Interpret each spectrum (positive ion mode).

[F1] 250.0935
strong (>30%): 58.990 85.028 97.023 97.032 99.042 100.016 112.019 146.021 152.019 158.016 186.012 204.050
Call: Ion formula C10H12N5O3+; adduct and structure open. May be an in-source fragment. The spectrum may be mixed. Eluted at 461 s.
Peak formulas, by exact mass: 85.028 C4H5O2+; 204.050 C8H6N5O2+ (C2H6O lost)

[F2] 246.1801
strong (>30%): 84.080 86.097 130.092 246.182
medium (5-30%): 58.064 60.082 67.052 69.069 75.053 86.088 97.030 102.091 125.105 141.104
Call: Ion formula C11H24N3O3+; adduct and structure open. Likely class: Carboxylic acids and derivatives. A better scan would help confirm this. Eluted at 462 s.
Peak formulas, by exact mass: 58.064 C3H8N+; 60.082 C3H10N+; 69.069 C5H9+; 84.080 C5H10N+; 86.097 C5H12N+; 97.030 C5H5O2+; 102.091 C5H12NO+; 246.182 C11H24N3O3+ precursor
Structure candidates for C11H24N3O3 [M]+, most likely first: C[N+](C)(C)CC(=O)NCCCCC(N)C(=O)O (25%); C[N+](C)(C)CC(=O)NC(CCCCN)C(=O)O (in silico) (6%); not listed (69%)

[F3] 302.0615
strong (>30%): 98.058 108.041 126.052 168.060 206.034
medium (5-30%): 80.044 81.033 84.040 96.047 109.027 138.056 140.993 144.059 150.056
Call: Best ion formula, uncertain: C8H17NO9P+. Another ion of the same compound would help confirm this. Eluted at 462 s.

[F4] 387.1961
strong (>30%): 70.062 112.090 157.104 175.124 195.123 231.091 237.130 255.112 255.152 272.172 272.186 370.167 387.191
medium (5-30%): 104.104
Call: Precursor loses C5H8O4 to 255.152. Eluted at 462 s.

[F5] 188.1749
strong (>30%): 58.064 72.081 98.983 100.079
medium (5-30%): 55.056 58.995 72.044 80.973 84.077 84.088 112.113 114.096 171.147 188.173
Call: Likely N1-Acetylspermidine, CC(=O)NCCCNCCCCN (C9H21N3O, [M+H]+). A better scan would help confirm this. Eluted at 463 s.
Peak formulas, by exact mass: 58.064 C3H8N+; 72.044 C3H6NO+; 72.081 C4H10N+; 112.113 C7H14N+ (C2H8N2O lost)
Structure candidates for C9H21N3O [M+H]+, most likely first: N1-Acetylspermidine, CC(=O)NCCCNCCCCN (83%); not listed (17%)

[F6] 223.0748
strong (>30%): 88.019 134.025
medium (5-30%): 56.048 70.062 112.052
weak (<5%): 44.047 69.046 70.072 72.076 98.976 100.072 115.083 149.016 158.094
Call: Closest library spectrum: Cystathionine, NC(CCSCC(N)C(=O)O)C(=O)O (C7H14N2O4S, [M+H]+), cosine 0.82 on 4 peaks; too weak to name it. Eluted at 463 s.

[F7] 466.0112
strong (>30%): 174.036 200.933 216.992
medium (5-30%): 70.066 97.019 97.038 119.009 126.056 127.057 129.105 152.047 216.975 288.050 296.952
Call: Tentatively Guanosine diphosphate, Nc1nc(=O)c2ncn(C3OC(COP(=O)(O)OP(=O)(O)O)C(O)C3O)c2[nH]1 (C10H15N5O11P2, [M+Na]+). Eluted at 464 s.
Peak formulas, by exact mass: 70.066 C4H8N+; 288.050 C8H11N5O5P+
Structure candidates for C10H15N5O11P2 [M+Na]+, most likely first: Guanosine diphosphate, Nc1nc(=O)c2ncn(C3OC(COP(=O)(O)OP(=O)(O)O)C(O)C3O)c2[nH]1 (56%); NOc1ncnc2c1ncn2C1OC(COP(=O)(O)OP(=O)(O)O)C(O)C1O (10%); Nc1[nH]c(=O)nc2c1ncn2C1OC(COP(=O)(O)OP(=O)(O)O)C(O)C1O (5%); not listed (29%)

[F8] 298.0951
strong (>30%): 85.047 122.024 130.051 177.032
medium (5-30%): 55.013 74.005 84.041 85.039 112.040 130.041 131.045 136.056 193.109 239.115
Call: Fragments with one fitting formula: 112.040 C5H6NO2+, 85.039 C3H5N2O+. The spectrum may be mixed. Eluted at 465 s.

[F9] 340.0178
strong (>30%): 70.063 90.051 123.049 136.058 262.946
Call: Ion formula C8H16KNO9P+; adduct and structure open. Another ion of the same compound would help confirm this. Eluted at 465 s.

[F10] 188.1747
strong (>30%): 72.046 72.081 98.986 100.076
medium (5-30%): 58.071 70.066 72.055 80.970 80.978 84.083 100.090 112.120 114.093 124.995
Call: C9H22N3O+; most likely C9H21N3O as [M+H]+. No structure assigned. Some main peaks are unassigned, so the spectrum may be mixed. Eluted at 465 s.

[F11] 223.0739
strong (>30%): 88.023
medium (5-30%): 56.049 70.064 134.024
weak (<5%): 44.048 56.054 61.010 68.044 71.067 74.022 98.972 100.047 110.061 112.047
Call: Best ion formula, uncertain: C7H15N2O4S+. This spectrum alone may not be enough to confirm it. Some main peaks are unassigned, so the spectrum may be mixed. Eluted at 466 s.

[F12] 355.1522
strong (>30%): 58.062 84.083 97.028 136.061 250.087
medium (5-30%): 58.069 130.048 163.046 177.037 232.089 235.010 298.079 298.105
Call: Best ion formula, uncertain: C14H23N6O3S+. The spectrum may be mixed. Eluted at 466 s.
Peak formulas, by exact mass: 97.028 C5H5O2+; 136.061 C5H6N5+; 177.037 C10H9OS+; 232.089 C12H14N3S+
Structure candidates for C14H23N6O3S [M]+, most likely first: S-Adenosylmethioninamine, C[S+](CCCN)CC1OC(n2cnc3c(N)ncnc32)C(O)C1O (30%); not listed (70%)

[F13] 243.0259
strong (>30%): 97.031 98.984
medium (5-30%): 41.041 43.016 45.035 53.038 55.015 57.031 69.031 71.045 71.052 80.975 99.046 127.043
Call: Ion formula C6H12O8P+; adduct and structure open. A better scan would help confirm this. Some main peaks are unassigned, so the spectrum may be mixed. Eluted at 468 s.

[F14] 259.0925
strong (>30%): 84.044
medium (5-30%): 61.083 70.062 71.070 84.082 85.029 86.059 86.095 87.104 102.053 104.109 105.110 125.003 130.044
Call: Ion formula C10H15N2O6+; adduct and structure open. Another ion of the same compound would help confirm this. Some main peaks are unassigned, so the spectrum may be mixed. Eluted at 468 s.

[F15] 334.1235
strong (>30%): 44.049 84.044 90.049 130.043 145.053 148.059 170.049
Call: Best ion formula, uncertain: C12H20N3O8+. A better scan would help confirm this. Eluted at 468 s.

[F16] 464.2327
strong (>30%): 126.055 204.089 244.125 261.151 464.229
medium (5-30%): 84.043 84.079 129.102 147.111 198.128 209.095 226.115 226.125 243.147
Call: Precursor loses C8H13NO5 to 261.151. Fragments with one fitting formula: 147.111 C6H15N2O2+. Eluted at 468 s.

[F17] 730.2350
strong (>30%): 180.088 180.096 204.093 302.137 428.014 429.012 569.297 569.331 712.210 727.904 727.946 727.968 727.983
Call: Best ion formula, uncertain: C26H45NNaO21+. A better scan would help confirm this. Eluted at 468 s.

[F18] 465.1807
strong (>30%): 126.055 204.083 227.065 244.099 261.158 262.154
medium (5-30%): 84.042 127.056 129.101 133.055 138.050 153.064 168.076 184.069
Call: Best ion formula, uncertain: C17H29N4O11+. A better scan would help confirm this. The spectrum may be mixed. Eluted at 469 s.
Peak formulas, by exact mass: 126.055 C6H8NO2+; 129.101 C6H13N2O+; 168.076 C7H10N3O2+; 227.065 C9H11N2O5+; 261.158 C15H21N2O2+; 262.154 C14H20N3O2+

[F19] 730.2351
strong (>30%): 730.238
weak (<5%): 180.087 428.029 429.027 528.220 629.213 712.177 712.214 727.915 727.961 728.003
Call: Best ion formula, uncertain: C26H45NNaO21+. A better scan would help confirm this. Eluted at 469 s.
Peak formulas, by exact mass: 180.087 C6H14NO5+; 629.213 C21H41O21+; 730.238 C26H45NNaO21+ precursor
Structure candidates for C26H45NO21 [M+Na]+, most likely first: CC(=O)NC1C(OC2C(CO)OC(OC3C(CO)OC(OC4C(CO)OC(O)C(O)C4O)C(O)C3O)C(O)C2O)OC(CO)C(O)C1O (5%); CC(=O)NC1C(OC2C(OCC3OC(O)C(O)C(OC4OC(CO)C(O)C(O)C4O)C3O)OC(CO)C(O)C2O)OC(CO)C(O)C1O (4%); Man3GlcNAc, CC(=O)NC1C(O)OC(CO)C(OC2OC(COC3OC(CO)C(O)C(O)C3O)C(O)C(OC3OC(CO)C(O)C(O)C3O)C2O)C1O (3%); beta-GalpNAc-(1->3)-Galp-(1->4)-Galp-(1->4)-Glcp, CC(=O)NC1C(OC2C(O)C(CO)OC(OC3C(CO)OC(OC4C(CO)OC(O)C(O)C4O)C(O)C3O)C2O)OC(CO)C(O)C1O (3%); not listed (85%)

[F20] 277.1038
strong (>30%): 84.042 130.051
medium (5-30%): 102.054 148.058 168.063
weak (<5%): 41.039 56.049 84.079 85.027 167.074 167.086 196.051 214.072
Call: Likely .gamma.-Glutamyl-L-glutamic Acid, NC(CCC(=O)NC(CCC(=O)O)C(=O)O)C(=O)O (C10H16N2O7, [M+H]+). Eluted at 470 s.

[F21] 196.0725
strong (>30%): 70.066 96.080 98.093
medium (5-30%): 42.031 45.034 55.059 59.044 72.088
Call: Best ion formula, uncertain: C6H15NO4P+. A better scan would help confirm this. Eluted at 470 s.

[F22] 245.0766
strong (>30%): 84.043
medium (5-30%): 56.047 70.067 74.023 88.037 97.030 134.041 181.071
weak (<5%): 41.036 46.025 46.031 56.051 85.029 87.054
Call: [M+H]+ of C9H12N2O6; a weak lead is PyroGlu-Asp, O=C(O)CC(NC(=O)C1CCC(=O)N1)C(=O)O or something close to it. Eluted at 471 s.
Peak formulas, by exact mass: 74.023 C2H4NO2+; 84.043 C4H6NO+
Structure candidates for C9H12N2O6 [M+H]+, most likely first: PyroGlu-Asp, O=C(O)CC(NC(=O)C1CCC(=O)N1)C(=O)O (40%); not listed (60%)

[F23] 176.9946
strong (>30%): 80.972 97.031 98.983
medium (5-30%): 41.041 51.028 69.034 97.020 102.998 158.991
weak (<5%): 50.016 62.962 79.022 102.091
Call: C5H6O5P+; most likely C5H5O5P as [M+H]+. No structure assigned. Eluted at 472 s.

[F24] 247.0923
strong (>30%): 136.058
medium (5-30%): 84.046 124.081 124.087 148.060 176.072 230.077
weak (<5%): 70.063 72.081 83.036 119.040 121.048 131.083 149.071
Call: Ion formula C10H11N6O2+; adduct and structure open. A better scan would help confirm this. Some main peaks are unassigned, so the spectrum may be mixed. Eluted at 472 s.

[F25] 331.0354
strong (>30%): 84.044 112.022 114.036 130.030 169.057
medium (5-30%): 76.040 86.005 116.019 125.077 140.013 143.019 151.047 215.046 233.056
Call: Tentative formulas, best first: C13H10F3N2O3S+ (100% of fragment height). The first would be C13H9F3N2O3S as [M+H]+. Assuming C13H10F3N2O3S+: main product ions: 233.056 C12H10FN2S+, 151.047 C5H6F3N2+, 84.044 C4H6NO+, 76.040 C2H6NO2+. Eluted at 473 s.

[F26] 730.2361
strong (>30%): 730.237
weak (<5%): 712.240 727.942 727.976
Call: Best ion formula, uncertain: C26H45NNaO21+. A better scan would help confirm this. Eluted at 473 s.

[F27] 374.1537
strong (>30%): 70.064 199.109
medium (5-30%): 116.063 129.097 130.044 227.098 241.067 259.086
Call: [M+H]+ of C15H23N3O8; a weak lead is Pro-Glu-Glu, O=C(O)CCC(NC(=O)C(CCC(=O)O)NC(=O)C1CCCN1)C(=O)O or something close to it. Eluted at 474 s.
Peak formulas, by exact mass: 70.064 C4H8N+; 199.109 C9H15N2O3+; 241.067 C6H13N2O8+
Structure candidates for C15H23N3O8 [M+H]+, most likely first: Pro-Glu-Glu, O=C(O)CCC(NC(=O)C(CCC(=O)O)NC(=O)C1CCCN1)C(=O)O (55%); not listed (45%)

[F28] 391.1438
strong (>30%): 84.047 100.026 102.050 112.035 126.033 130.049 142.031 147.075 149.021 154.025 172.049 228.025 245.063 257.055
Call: Tentative formulas, best first: C18H23N4O4S+ (96% of fragment height). Fragments with one fitting formula: 147.075 C5H11N2O3+. The spectrum may be mixed. Eluted at 474 s.

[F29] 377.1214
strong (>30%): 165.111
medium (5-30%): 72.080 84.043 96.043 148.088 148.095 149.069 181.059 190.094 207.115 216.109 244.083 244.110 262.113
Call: Fragments with one fitting formula: 72.080 C4H10N+. Eluted at 475 s.

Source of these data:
Organism or sample type: Homo sapiens
MS platform: ABI Sciex 6600 TripleTOF
Sample: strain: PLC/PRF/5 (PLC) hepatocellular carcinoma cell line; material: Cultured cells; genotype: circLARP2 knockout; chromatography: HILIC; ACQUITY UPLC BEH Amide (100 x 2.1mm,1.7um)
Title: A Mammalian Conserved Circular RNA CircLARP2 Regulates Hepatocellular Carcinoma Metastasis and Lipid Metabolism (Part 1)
